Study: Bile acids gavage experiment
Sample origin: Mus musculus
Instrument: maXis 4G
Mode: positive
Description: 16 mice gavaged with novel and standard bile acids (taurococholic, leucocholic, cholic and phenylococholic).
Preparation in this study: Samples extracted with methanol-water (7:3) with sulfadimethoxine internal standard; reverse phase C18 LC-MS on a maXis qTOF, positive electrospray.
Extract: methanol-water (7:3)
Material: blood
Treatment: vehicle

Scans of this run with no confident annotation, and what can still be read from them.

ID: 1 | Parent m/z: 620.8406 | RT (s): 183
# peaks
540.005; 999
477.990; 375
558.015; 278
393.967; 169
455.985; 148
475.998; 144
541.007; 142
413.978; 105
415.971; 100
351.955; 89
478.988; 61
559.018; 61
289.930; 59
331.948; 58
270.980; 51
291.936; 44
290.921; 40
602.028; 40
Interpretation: Reads as inorganic or metal-containing ion.

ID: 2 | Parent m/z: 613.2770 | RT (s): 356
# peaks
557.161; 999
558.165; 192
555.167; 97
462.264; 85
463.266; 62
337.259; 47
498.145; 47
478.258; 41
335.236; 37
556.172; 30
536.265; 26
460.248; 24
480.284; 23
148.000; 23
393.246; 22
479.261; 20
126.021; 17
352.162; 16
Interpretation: The ion is C26H49N2O10S2+. This scan alone may not settle the call. Much of the strong signal is not assigned to this ion.

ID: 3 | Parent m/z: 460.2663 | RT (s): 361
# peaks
119.086; 999 = C9H11+
135.080; 359 = C9H11O+
107.086; 120 = C8H11+
120.086; 85
91.054; 53 = C7H7+
108.089; 49
136.082; 47
184.073; 47
99.046; 41
105.066; 41
375.005; 41
264.262; 38
147.114; 35
161.096; 35
199.147; 35
101.059; 34
157.106; 33
303.119; 33
Interpretation: Best ion formula, uncertain: C26H38NO6+. This scan alone may not settle the call.

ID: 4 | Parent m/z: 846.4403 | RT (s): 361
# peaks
437.192; 999 = C33H25O+
415.210; 919 = C24H31O6+
119.087; 743
281.135; 256 = C22H17+
135.081; 221 = C9H11O+
416.212; 218
120.086; 142
432.233; 93 = C31H30NO+
282.144; 83
431.220; 57 = C28H31O4+
147.069; 48
807.983; 47
417.219; 45 = C31H29O+
201.123; 40
383.329; 39
453.178; 36
129.059; 35
657.178; 35
Interpretation: Best ion formula, uncertain: C48H64NO12+. This ion alone may not settle the call.

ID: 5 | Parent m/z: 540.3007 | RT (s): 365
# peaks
184.071; 999
104.107; 242 = C5H14NO+
481.232; 153 = C23H39NaO7P+ (loss of C3H9N)
146.982; 130 = C2H5NaO4P+
125.001; 108
140.071; 88 = C7H10NO2+
482.233; 68
87.103; 46
163.013; 45 = C3H9NaO4P+
121.098; 41
285.831; 41
109.101; 40
494.185; 40
128.058; 38
247.131; 38
Interpretation: Best ion formula, uncertain: C26H48NNaO7P+.

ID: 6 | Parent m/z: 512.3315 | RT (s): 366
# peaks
184.072; 999
104.107; 206 = C5H14NO+
258.110; 114 = C8H21NO6P+
512.333; 82 = precursor
125.007; 59
185.078; 53
113.061; 42 = C6H9O2+
437.098; 40
106.122; 37
137.098; 36
313.218; 35
212.938; 34
311.258; 34
494.319; 34
136.063; 32
105.117; 31
207.090; 31
186.083; 31
Interpretation: Tentatively the lipid LPC 16:0;O (C24H50NO8P, [M+H]+).

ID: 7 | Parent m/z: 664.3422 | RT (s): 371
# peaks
361.272; 999 = C23H37O3+
622.024; 223
140.073; 208
188.089; 196
152.070; 193 = C8H10NO2+
220.037; 171 = C7H11NO5P+
203.178; 149
362.272; 148 = C22H36NO3+
294.076; 132
324.080; 108
542.250; 104
122.059; 102 = C7H8NO+
580.304; 100 = C30H47NO8P+ (loss of CH8O4)
170.083; 96
216.059; 86
173.018; 80
282.072; 71 = C9H17NO7P+
133.104; 70
Interpretation: C31H55NO12P+; most likely C31H54NO12P as [M+H]+. No structure assigned. This scan alone may not settle the call.
Candidates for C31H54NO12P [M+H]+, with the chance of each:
CCCCCC=CCC=CCC=CCC=CCCCC(=O)OC(CO)COP(=O)(O)OCCNCC1(O)OCC(O)C(O)C1O (in silico): 0.09
CCCCCC=CCC=CCC=CCC=CCCCC(=O)OCC(O)COP(=O)(O)OCCNCC1(O)OCC(O)C(O)C1O (in silico): 0.05
not listed: 0.86

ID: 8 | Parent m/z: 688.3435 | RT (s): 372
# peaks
385.274; 999
188.091; 420 = C8H14NO4+
140.071; 320 = C7H10NO2+
152.070; 290 = C8H10NO2+
604.301; 273
386.275; 259
170.084; 239
481.230; 225
206.101; 126
586.296; 123
133.104; 122
566.278; 122
184.072; 107
605.313; 97
650.305; 92
110.063; 86
122.062; 77
228.085; 77
Interpretation: [M+H]+ of C33H54NO12P; a weak lead is CCC=CCC=CCC=CCC=CCC=CCC=CCCC(=O)OC(CO)COP(=O)(O)OCCNCC1(O)OCC(O)C(O)C1O or something close to it.
Candidates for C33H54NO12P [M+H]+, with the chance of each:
CCC=CCC=CCC=CCC=CCC=CCC=CCCC(=O)OC(CO)COP(=O)(O)OCCNCC1(O)OCC(O)C(O)C1O: 0.37
CCC=CCC=CCC=CCC=CCC=CCC=CCCC(=O)OCC(O)COP(=O)(O)OCCNCC1(O)OCC(O)C(O)C1O: 0.33
not listed: 0.30

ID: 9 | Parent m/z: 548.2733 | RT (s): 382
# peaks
184.073; 999
104.107; 275 = C5H14NO+
505.228; 235
185.076; 136
186.076; 81
425.269; 67
506.238; 64
176.992; 62 = C3H7NaO5P+
125.000; 47
107.086; 46 = C8H11+
361.274; 45
105.070; 43 = C8H9+
269.219; 43
385.273; 43
105.110; 42
487.218; 40
545.343; 39
120.969; 37
Interpretation: Best ion formula, uncertain: C27H44NNaO7P+. Class: Glycerophospholipids.

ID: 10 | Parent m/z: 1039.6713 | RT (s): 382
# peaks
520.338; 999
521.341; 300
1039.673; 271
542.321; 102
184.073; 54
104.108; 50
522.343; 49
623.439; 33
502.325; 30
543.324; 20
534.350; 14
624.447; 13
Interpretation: Best ion formula, uncertain: C52H101N2O14P2+. Much of the strong signal is not assigned to this ion.

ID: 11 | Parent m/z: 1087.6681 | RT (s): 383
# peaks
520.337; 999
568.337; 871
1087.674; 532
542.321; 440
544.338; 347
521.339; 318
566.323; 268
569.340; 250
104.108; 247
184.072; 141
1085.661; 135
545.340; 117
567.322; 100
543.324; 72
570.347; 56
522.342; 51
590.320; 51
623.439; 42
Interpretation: The ion is C56H101N2O14P2+. This scan alone may not settle the call. Much of the strong signal is not assigned to this ion.

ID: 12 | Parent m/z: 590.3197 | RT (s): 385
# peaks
531.247; 999 = C27H41NaO7P+ (loss of C3H9N)
104.108; 654 = C5H14NO+
532.250; 301
146.982; 289 = C2H5NaO4P+
590.323; 93 = precursor
385.269; 90
407.248; 75
184.076; 74
533.253; 73
487.229; 48
119.084; 35
408.260; 29
93.067; 28
133.101; 26
105.111; 23
478.259; 22
488.220; 22
166.080; 17
Interpretation: Tentatively the lipid LPC 22:6 (C30H50NO7P, [M+Na]+).

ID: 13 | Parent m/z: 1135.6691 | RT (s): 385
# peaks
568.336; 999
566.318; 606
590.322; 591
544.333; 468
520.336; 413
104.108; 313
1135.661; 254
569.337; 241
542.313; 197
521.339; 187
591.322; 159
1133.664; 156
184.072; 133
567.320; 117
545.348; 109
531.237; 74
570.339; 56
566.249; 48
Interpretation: Best ion formula, uncertain: C60H101N2O14P2+. This scan alone may not settle the call. Much of the strong signal is not assigned to this ion.

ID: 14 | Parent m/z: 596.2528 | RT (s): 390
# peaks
462.263; 999
337.248; 411
463.270; 327 = C23H43O7S+
208.066; 227
478.263; 220
460.256; 216
209.128; 187
184.072; 185
227.141; 166
319.240; 157
126.022; 154 = C2H8NO3S+
227.178; 148
335.227; 147 = C17H35O4S+
133.098; 101
338.245; 98
171.122; 92
464.265; 87
199.148; 78 = C15H19+
Interpretation: C26H46NO10S2+; most likely C26H45NO10S2 as [M+H]+. No structure assigned. Class: Steroids and steroid derivatives.
Candidates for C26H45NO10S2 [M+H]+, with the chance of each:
3-Sulfocholyltaurine, CC(CCC(=O)NCCS(=O)(=O)O)C1CCC2C3C(O)CC4CC(OS(=O)(=O)O)CCC4(C)C3CC(O)C12C: 0.32
CC(CCC(=O)NCCS(=O)(=O)O)C1CCC2C3C(OS(=O)(=O)O)CC4CC(O)CCC4(C)C3CC(O)C12C: 0.13
CC(CCC(=O)NCCS(=O)(=O)O)C1CCC2C3C(OS(=O)(=O)O)C(O)C4CC(O)CCC4(C)C3CCC12C: 0.04
not listed: 0.51

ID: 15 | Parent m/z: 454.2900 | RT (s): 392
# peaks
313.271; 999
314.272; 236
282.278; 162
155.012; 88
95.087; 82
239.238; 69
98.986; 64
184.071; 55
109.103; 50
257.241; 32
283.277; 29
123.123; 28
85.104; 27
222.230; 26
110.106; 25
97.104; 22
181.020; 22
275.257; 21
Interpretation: The ion is C21H45NO7P+.

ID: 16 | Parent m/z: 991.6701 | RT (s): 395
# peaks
496.337; 999
991.672; 415 = precursor
497.340; 263
498.342; 46
104.107; 43 = C5H14NO+
184.072; 39
599.437; 33
478.326; 30
510.354; 15
Interpretation: Best ion formula, uncertain: C48H101N2O14P2+.

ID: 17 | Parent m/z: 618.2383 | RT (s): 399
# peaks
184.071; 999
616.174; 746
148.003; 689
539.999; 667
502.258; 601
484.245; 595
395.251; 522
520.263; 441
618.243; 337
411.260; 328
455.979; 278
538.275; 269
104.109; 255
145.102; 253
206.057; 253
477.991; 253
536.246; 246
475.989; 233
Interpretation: Neutral losses: HPO3 to 538.275, H3PO4 to 520.263. Fragments with one fitting formula: 145.102 C11H13+.

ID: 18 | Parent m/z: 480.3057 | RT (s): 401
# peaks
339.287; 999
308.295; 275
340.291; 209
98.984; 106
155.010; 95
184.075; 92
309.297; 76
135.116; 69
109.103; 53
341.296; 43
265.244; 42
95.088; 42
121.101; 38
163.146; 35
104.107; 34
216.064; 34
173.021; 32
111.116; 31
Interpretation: The ion is C23H47NO7P+. This scan alone may not settle the call.

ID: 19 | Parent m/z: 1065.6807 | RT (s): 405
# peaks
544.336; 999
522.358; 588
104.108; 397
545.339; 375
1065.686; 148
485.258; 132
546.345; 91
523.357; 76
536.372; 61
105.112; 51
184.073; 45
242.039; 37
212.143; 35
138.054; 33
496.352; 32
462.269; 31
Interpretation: The ion is C52H104N2NaO14P2+. Much of the strong signal is not assigned to this ion.

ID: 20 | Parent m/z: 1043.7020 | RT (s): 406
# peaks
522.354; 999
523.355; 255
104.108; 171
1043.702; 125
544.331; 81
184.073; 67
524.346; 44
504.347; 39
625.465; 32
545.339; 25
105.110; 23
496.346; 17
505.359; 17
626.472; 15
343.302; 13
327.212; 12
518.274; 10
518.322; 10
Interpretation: The ion is C52H105N2O14P2+. Much of the strong signal is not assigned to this ion.

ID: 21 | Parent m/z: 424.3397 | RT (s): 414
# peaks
85.029; 999 = C4H5O2+
144.102; 261 = C7H14NO2+
424.344; 225 = precursor
109.103; 81
91.057; 73
129.082; 60
95.082; 54
121.106; 50
97.100; 38
115.967; 32
135.116; 31
86.032; 30
84.082; 29
145.045; 28
97.067; 27
123.034; 27
139.112; 27
135.104; 27
Interpretation: The ion is C25H46NO4+. Class: Fatty Acyls. This scan alone may not settle the call.

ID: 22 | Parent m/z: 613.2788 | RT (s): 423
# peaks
462.267; 999
463.268; 218
337.250; 194
498.287; 178
480.278; 172
184.073; 168
227.143; 129 = C16H19O+
338.251; 127 = C20H36NOS+
464.265; 123 = C25H38NO7+
319.242; 119
343.227; 83 = C18H35N2S2+
317.201; 78 = C22H25N2+
355.259; 73 = C19H35N2O4+
295.208; 72
184.882; 68
126.025; 66
465.267; 65
260.094; 62
Interpretation: Best ion formula, uncertain: C26H49N2O10S2+. Class: Steroids and steroid derivatives.
Candidates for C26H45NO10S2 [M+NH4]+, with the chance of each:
CC(CCC(=O)NCCS(=O)(=O)O)C1CCC2C3C(OS(=O)(=O)O)CC4CC(O)CCC4(C)C3CC(O)C12C: 0.14
3-Sulfocholyltaurine, CC(CCC(=O)NCCS(=O)(=O)O)C1CCC2C3C(O)CC4CC(OS(=O)(=O)O)CCC4(C)C3CC(O)C12C: 0.10
CC(CCC(=O)NCCS(=O)(=O)O)C1CCC2C3C(OS(=O)(=O)O)C(O)C4CC(O)CCC4(C)C3CCC12C: 0.07
not listed: 0.69

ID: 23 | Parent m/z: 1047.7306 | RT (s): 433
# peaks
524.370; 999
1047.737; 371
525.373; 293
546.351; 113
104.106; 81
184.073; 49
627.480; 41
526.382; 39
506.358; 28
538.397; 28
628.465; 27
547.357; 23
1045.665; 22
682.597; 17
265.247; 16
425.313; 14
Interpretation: The ion is C52H109N2O14P2+. Much of the strong signal is not assigned to this ion.

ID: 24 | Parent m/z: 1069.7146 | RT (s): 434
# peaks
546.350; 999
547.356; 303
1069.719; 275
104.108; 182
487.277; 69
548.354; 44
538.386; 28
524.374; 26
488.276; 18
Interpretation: The ion is C52H108N2NaO14P2+. Much of the strong signal is not assigned to this ion.

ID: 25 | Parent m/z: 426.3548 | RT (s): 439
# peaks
85.030; 999 = C4H5O2+
144.102; 376 = C7H14NO2+
426.357; 289 = precursor
311.211; 70
121.099; 60
129.081; 47
153.129; 46
135.113; 45
87.037; 44
184.080; 42
111.119; 34
107.087; 33
231.084; 31
122.107; 31
182.159; 30
86.033; 28
84.080; 27
162.110; 27
Interpretation: The ion is C25H48NO4+. Class: Fatty Acyls. This scan alone may not settle the call.
